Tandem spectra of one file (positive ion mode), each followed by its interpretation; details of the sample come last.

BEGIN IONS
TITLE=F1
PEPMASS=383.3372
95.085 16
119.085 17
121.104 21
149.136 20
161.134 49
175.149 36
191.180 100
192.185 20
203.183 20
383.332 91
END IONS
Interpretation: Formula: undetermined. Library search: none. Retention 9.1 min.

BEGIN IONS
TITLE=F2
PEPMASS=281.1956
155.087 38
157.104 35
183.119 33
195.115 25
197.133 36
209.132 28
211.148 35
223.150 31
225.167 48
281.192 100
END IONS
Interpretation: Formula: undetermined. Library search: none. Retention 9.4 min.

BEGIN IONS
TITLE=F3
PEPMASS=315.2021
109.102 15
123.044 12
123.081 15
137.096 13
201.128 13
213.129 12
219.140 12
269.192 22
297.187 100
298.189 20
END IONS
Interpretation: Small ions: 109.102 C8H13+. Formula: undetermined. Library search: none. Retention 9.4 min.

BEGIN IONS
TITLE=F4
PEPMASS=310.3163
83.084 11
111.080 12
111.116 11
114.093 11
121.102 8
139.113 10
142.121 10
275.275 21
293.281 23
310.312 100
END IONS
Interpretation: Small ions: 83.084 C6H11+. Formula: undetermined. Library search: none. Retention 10.1 min.

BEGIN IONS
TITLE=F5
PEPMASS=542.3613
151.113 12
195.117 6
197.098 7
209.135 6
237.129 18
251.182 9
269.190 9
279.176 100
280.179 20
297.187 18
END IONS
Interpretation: Ranked ion formulas (unconfirmed): C29H53NO6P+ (score 0.32, explains 100%). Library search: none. Retention 9.6 min.

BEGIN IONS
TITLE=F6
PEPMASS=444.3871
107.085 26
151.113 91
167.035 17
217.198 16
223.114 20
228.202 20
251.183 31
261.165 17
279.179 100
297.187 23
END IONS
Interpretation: Formula: undetermined. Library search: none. Retention 9.3 min.

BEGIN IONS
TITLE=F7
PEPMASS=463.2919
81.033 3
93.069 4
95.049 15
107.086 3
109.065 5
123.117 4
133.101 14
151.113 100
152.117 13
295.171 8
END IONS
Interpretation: Ranked ion formulas (unconfirmed): C24H39N4O5+ (score 0.21, explains 94%). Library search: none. Retention 8.8 min.

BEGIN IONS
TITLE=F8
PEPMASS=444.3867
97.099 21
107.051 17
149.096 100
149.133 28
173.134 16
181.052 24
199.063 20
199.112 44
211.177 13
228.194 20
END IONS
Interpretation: Ion formula probably C29H50NO2+. A better scan would help confirm this. Retention 9.7 min.
Peak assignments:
- 228.194 C13H26NO2+
- 199.112 C14H15O+
- 149.133 C11H17+
- 149.096 C10H13O+
- 107.051 C7H7O+
- 97.099 C7H13+

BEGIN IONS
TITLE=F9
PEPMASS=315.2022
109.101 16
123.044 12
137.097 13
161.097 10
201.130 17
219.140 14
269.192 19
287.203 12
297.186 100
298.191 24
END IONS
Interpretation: Small ions: 137.097 C9H13O+. Formula: undetermined. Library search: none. Retention 9.3 min.

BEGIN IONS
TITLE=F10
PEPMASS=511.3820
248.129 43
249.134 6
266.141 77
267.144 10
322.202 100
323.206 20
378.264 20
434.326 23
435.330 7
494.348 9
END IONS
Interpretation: Ion formula probably C29H52NO6+. The selected precursor is its M+1 isotope peak. Retention 10.1 min.

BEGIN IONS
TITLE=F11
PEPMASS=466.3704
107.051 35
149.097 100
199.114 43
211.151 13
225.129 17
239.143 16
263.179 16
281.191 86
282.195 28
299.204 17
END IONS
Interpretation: Ranked ion formulas (unconfirmed): C28H52NO2S+ (score 0.75, explains 84%). If right, neutral C28H51NO2S, [M+H]+. If C28H52NO2S+: main product ions: 299.204 C17H31O2S+, 281.191 C17H29OS+, 263.179 C17H27S+, 211.151 C13H23S+, 199.114 C11H19OS+, 149.097 C10H13O+. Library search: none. Retention 9.8 min.

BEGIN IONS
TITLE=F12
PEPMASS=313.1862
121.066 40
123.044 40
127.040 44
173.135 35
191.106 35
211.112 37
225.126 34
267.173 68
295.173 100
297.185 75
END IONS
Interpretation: Mass differences fit H2O to 295.173. Formula: undetermined. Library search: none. Retention 9.2 min.

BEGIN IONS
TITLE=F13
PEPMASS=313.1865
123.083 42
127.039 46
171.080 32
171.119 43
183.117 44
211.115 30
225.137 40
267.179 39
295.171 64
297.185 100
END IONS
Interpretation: Mass differences fit CH2O2 to 267.179. Ranked ion formulas (unconfirmed): C17H29O3S+ (score 0.12, explains 68%). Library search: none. Retention 9.6 min.

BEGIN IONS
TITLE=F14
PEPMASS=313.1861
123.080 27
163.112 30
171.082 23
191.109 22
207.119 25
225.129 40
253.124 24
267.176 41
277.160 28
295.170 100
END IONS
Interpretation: Ranked ion formulas (unconfirmed): C17H29O3S+ (score 0.17, explains 92%). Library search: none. Retention 9.1 min.

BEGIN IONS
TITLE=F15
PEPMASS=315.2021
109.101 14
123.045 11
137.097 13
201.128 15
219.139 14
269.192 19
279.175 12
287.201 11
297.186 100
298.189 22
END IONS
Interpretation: Small ions: 137.097 C9H13O+. Formula: undetermined. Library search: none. Retention 9.3 min.

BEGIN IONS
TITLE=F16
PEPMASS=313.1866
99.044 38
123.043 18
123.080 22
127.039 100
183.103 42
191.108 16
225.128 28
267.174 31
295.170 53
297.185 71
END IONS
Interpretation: Ranked ion formulas (unconfirmed): C17H29O3S+ (score 0.21, explains 100%). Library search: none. Retention 8.7 min.

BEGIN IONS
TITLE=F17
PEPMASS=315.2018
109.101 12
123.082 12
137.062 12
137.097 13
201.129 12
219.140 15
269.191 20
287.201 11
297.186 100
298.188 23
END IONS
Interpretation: Small ions: 123.082 C8H11O+. Formula: undetermined. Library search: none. Retention 9.4 min.

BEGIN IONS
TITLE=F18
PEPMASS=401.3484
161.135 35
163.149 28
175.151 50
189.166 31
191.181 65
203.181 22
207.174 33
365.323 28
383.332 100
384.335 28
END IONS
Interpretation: Small ions: 163.149 C12H19+. Formula: undetermined. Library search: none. Retention 9.1 min.

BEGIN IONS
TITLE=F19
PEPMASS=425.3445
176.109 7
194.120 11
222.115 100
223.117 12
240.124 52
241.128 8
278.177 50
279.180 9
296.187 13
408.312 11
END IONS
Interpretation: Ion formula probably C29H45O2+. A better scan would help confirm this. Much of the strong signal is not assigned to this ion. Retention 9.9 min.

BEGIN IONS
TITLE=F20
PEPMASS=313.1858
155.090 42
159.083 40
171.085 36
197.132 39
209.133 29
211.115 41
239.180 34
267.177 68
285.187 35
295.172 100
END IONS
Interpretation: Mass differences fit H2O to 295.172. Ranked ion formulas (unconfirmed): C17H29O3S+ (score 0.57, explains 96%). If C17H29O3S+: assigned ions: 295.172 C17H27O2S+, 285.187 C16H29O2S+, 267.177 C16H27OS+, 239.180 C15H27S+, 211.115 C12H19OS+, 197.132 C15H17+, 171.085 C9H15OS+, 159.083 C8H15OS+, 155.090 C9H15S+. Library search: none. Retention 9.9 min.

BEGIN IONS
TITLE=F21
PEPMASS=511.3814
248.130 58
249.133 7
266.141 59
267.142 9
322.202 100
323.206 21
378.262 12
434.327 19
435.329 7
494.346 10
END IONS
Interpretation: Likely formula C28H47NO6 ([M+NH4]+, ion C28H51N2O6+). Retention 10.0 min.
Peak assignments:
- 494.346 C28H48NO6+ loss of NH3
- 434.327 C26H44NO4+ loss of C2H7NO2
- 378.262 C22H36NO4+
- 322.202 C18H28NO4+

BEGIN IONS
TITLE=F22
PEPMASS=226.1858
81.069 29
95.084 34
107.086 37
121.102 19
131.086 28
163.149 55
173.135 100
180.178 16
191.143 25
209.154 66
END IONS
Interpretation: Mass differences fit CH2O2 to 180.178. Formula: undetermined. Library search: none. Retention 9.3 min.

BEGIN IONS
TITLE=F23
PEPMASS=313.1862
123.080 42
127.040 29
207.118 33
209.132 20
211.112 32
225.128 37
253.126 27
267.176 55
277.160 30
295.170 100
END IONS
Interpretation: Ranked ion formulas (unconfirmed): C17H29O3S+ (score 0.17, explains 92%). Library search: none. Retention 9.1 min.

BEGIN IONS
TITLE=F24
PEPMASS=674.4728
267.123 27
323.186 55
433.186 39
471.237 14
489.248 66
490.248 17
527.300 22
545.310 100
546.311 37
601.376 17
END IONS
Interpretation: Ranked ion formulas (unconfirmed): C38H64N3O7+ (score 0.25, explains 84%). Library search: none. Retention 9.1 min.

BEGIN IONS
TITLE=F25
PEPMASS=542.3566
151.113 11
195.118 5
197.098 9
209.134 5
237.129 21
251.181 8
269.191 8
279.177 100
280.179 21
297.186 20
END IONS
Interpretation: Ranked ion formulas (unconfirmed): C29H53NO6P+ (score 0.10, explains 100%). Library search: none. Retention 9.6 min.

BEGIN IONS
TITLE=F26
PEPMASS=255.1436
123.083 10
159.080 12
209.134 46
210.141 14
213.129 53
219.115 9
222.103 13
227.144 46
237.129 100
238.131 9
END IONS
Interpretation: Ranked ion formulas (unconfirmed): C14H23O2S+ (score 0.40, explains 60%). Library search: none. Retention 8.9 min.

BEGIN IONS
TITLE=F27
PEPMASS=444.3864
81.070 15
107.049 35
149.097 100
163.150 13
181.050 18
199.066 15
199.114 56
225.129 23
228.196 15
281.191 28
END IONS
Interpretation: Likely formula C29H46O2 ([M+NH4]+, ion C29H50NO2+). A better scan would help confirm this. Retention 9.7 min.
Peak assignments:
- 228.196 C13H26NO2+
- 225.129 C16H17O+
- 149.097 C10H13O+
- 107.049 C7H7O+
- 81.070 C6H9+

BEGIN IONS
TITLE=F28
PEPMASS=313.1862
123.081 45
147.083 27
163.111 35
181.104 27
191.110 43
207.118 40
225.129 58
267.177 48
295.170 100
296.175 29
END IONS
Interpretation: Ranked ion formulas (unconfirmed): C17H29O3S+ (score 0.46, explains 91%). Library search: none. Retention 9.1 min.

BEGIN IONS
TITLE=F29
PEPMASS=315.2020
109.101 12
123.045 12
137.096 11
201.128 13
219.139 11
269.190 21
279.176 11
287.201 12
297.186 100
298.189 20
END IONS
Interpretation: Formula: undetermined. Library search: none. Retention 9.4 min.

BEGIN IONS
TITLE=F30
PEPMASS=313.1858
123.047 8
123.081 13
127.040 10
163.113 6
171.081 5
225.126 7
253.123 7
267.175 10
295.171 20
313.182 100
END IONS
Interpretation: Formula: undetermined. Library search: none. Retention 9.1 min.

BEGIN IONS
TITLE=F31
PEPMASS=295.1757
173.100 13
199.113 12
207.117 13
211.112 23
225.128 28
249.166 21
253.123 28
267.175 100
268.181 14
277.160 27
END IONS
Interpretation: Ranked ion formulas (unconfirmed): C17H27O2S+ (score 0.19, explains 69%). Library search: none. Retention 8.9 min.

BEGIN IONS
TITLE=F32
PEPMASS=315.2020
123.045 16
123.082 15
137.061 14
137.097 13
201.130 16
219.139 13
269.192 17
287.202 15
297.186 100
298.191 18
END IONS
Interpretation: Small ions: 123.082 C8H11O+. Formula: undetermined. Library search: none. Retention 8.7 min.

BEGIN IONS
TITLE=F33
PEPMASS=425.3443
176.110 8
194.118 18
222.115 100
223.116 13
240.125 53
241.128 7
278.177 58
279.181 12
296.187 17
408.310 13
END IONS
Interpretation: Ion formula probably C29H45O2+. A better scan would help confirm this. Much of the strong signal is not assigned to this ion. Retention 9.8 min.

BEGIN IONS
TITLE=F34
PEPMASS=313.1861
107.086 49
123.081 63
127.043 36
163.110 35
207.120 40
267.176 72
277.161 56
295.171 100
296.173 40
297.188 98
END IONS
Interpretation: Formula: undetermined. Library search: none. Retention 9.6 min.

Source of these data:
Organism or sample type: Euphorbia myrsinites
Acquired on: Maxis II q-TOF
Preparation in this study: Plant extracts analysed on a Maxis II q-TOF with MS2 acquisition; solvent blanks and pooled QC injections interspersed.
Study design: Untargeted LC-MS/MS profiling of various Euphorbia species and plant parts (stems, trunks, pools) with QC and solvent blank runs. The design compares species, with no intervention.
Material: stem
Title: Various plant parts
